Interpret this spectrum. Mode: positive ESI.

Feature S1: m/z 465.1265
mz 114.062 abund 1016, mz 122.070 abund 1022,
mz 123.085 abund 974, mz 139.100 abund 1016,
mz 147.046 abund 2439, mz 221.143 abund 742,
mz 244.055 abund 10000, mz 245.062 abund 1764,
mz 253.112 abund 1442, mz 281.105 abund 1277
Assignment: Tentatively 2-[[(E)-3-(4-hydroxyphenyl)prop-2-enoyl]amino]acetic acid, O=C(O)CNC(=O)C=Cc1ccc(O)cc1 or a related isomer (C11H11NO4, [2M+Na]+). This ion alone may not settle the call. Elutes at 2.4 min.
Peak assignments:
147.046: C9H7O2+

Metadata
Source given for the study: animalia
MS platform: maXis
Preparation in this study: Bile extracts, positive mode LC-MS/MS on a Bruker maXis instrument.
Material: bile
Method: positive mode LC-MS/MS, maXis
Dataset: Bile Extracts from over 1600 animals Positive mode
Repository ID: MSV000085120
